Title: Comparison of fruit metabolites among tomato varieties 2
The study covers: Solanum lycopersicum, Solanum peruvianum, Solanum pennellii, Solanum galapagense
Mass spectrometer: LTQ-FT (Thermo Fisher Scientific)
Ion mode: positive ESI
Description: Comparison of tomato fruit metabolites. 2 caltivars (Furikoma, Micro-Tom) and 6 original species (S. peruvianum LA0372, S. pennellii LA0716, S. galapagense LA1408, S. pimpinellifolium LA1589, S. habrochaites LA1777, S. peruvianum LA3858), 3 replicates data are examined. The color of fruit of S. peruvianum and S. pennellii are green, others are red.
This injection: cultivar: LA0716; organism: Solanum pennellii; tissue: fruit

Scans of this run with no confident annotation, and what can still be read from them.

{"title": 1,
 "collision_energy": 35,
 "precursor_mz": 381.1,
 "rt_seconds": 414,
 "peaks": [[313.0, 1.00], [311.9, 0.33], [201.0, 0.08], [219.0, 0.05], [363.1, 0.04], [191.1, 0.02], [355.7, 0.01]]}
Likely inorganic or metal-containing ion. This scan alone may not settle the call. (p = 0.78)

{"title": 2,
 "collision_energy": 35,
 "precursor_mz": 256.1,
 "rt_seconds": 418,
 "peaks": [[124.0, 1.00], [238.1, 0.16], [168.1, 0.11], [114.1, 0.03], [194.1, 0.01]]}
Best ion formula, uncertain: C11H14NO6+. This scan alone may not settle the call. (p = 0.84)

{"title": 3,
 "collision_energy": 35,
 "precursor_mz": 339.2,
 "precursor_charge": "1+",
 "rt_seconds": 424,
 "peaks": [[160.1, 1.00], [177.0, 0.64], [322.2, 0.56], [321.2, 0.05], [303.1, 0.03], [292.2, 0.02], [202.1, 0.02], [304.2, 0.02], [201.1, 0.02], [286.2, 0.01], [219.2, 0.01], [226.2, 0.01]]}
Composition C16H23N2O6+; not identified further. This scan alone may not settle the call.

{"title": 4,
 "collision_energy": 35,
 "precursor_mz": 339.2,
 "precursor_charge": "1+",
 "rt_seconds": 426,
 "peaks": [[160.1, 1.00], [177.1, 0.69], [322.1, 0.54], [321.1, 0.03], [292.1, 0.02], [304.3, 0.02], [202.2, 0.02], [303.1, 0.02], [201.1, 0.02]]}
Composition C16H23N2O6+; not identified further. This scan alone may not settle the call.

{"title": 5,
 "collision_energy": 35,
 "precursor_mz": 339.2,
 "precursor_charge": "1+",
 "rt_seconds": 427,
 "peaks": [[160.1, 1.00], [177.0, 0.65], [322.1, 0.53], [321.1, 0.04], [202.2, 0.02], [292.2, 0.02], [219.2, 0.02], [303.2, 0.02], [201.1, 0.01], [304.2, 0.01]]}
C16H23N2O6+; most likely C16H22N2O6 as [M+H]+. No structure assigned. This scan alone may not settle the call. (p = 0.93).
Structure candidates for C16H22N2O6 [M+H]+, most likely first: NCCc1c[nH]c2ccc(OC3OC(CO)C(O)C(O)C3O)cc12 (in silico) 0.08 | NCCc1cn(C2CC(O)C(O)C(O)(CO)O2)c2ccc(O)cc12 0.03 | none of these 0.89

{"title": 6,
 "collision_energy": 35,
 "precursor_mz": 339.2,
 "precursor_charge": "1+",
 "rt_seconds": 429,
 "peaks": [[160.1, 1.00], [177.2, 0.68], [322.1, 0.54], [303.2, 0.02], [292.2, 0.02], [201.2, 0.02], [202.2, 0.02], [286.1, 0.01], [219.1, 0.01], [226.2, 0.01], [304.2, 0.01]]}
C16H23N2O6+; most likely C16H22N2O6 as [M+H]+. No structure assigned. This scan alone may not settle the call. (p = 0.93).
Structure candidates for C16H22N2O6 [M+H]+, most likely first: NCCc1c[nH]c2ccc(OC3OC(CO)C(O)C(O)C3O)cc12 (in silico) 0.08 | NCCc1cn(C2CC(O)C(O)C(O)(CO)O2)c2ccc(O)cc12 0.03 | none of these 0.89

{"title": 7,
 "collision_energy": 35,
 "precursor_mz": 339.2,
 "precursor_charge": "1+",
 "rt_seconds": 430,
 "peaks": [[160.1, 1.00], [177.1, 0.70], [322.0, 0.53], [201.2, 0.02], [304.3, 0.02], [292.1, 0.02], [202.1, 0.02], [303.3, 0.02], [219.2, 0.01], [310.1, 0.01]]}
Composition C16H23N2O6+; not identified further. This scan alone may not settle the call.

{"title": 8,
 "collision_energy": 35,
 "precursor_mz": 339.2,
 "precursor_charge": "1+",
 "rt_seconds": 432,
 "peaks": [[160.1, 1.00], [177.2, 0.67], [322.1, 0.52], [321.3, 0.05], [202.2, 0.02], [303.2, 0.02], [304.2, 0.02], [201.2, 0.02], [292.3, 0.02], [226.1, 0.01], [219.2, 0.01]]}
Composition C16H23N2O6+; not identified further. This scan alone may not settle the call.

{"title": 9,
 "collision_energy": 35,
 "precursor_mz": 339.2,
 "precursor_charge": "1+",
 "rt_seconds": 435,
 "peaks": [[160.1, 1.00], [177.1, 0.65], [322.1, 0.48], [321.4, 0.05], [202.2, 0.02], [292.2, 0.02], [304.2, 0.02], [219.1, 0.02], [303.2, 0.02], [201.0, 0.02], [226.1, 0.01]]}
C16H23N2O6+; most likely C16H22N2O6 as [M+H]+. No structure assigned. This scan alone may not settle the call. (p = 0.93).
Structure candidates for C16H22N2O6 [M+H]+, most likely first: NCCc1c[nH]c2ccc(OC3OC(CO)C(O)C(O)C3O)cc12 (in silico) 0.08 | NCCc1cn(C2CC(O)C(O)C(O)(CO)O2)c2ccc(O)cc12 0.03 | none of these 0.89

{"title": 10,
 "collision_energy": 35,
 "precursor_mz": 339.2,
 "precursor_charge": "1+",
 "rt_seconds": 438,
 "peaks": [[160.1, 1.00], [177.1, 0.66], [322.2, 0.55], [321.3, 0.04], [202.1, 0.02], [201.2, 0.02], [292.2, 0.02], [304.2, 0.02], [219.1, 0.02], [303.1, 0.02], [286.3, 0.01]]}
Composition C16H23N2O6+; not identified further. This scan alone may not settle the call.

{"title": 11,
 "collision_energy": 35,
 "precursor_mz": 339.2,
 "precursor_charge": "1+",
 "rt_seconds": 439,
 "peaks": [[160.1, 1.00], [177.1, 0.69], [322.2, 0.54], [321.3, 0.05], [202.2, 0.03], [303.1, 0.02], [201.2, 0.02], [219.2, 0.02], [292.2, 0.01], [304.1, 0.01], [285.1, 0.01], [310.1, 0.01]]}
Composition C16H23N2O6+; not identified further. This scan alone may not settle the call.

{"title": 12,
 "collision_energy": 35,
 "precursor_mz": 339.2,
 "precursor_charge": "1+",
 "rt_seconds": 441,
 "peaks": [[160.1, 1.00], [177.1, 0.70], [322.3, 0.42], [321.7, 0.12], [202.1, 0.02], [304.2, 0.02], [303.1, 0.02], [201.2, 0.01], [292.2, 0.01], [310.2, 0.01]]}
Composition C16H23N2O6+; not identified further. This scan alone may not settle the call.

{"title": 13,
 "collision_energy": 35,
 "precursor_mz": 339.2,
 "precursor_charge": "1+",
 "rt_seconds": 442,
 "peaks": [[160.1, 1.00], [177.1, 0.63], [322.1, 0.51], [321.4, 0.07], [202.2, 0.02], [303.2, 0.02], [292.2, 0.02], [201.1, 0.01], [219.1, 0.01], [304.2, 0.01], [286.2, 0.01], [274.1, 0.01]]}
Composition C16H23N2O6+; not identified further. This scan alone may not settle the call.

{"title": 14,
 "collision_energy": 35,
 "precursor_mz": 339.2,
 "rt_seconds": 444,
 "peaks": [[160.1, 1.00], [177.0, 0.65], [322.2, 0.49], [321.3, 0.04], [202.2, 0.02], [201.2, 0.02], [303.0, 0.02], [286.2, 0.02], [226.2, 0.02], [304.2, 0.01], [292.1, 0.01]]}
C16H23N2O6+; most likely C16H22N2O6 as [M+H]+. No structure assigned. This scan alone may not settle the call. (p = 0.93).
Structure candidates for C16H22N2O6 [M+H]+, most likely first: NCCc1c[nH]c2ccc(OC3OC(CO)C(O)C(O)C3O)cc12 (in silico) 0.08 | NCCc1cn(C2CC(O)C(O)C(O)(CO)O2)c2ccc(O)cc12 0.03 | none of these 0.89

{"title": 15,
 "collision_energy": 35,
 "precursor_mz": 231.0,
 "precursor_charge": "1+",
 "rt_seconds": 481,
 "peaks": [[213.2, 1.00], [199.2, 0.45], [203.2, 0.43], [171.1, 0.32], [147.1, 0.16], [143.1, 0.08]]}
Best ion formula, uncertain: C6H8KO7+. Another ion of the same compound would help confirm this.

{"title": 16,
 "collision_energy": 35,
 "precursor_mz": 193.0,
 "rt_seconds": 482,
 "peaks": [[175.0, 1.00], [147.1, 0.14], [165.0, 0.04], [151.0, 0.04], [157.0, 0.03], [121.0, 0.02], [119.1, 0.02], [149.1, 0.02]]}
Best ion formula, uncertain: C6H9O7+. This scan alone may not settle the call.

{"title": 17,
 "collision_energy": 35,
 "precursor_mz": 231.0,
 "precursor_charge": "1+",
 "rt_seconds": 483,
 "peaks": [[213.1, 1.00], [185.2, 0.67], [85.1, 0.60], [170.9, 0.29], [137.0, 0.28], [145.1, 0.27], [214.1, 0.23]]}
Best ion formula, uncertain: C6H8KO7+. Another ion of the same compound would help confirm this.

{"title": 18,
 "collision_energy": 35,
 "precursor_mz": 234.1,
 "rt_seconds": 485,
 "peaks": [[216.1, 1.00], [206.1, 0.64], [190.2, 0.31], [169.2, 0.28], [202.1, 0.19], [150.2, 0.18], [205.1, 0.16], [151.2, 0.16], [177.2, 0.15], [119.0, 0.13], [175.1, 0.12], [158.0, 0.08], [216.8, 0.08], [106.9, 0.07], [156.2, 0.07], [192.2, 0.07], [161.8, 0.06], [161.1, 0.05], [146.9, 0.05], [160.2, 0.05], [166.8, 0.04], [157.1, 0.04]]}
Best ion formula, uncertain: C8H12NO7+. Another ion of the same compound would help confirm this.

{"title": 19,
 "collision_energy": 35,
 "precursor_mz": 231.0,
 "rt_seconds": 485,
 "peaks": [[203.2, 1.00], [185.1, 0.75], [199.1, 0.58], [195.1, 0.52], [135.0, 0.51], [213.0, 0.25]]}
Best ion formula, uncertain: C6H8KO7+. Another ion of the same compound would help confirm this.

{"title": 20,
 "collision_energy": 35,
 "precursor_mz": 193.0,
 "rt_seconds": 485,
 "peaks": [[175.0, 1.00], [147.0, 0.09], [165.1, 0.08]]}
Best ion formula, uncertain: C6H9O7+. This scan alone may not settle the call.

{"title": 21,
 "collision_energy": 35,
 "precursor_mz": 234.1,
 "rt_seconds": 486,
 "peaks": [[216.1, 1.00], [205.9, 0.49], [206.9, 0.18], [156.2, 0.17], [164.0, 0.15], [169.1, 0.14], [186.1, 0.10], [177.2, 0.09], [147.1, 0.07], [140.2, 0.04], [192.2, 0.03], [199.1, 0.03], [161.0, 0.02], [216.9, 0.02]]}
Best ion formula, uncertain: C8H12NO7+. Another ion of the same compound would help confirm this.

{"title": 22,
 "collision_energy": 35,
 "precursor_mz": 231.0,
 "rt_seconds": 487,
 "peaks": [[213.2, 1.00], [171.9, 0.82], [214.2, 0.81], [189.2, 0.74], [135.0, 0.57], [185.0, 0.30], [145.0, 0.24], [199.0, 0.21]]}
Best ion formula, uncertain: C6H8KO7+. Another ion of the same compound would help confirm this.
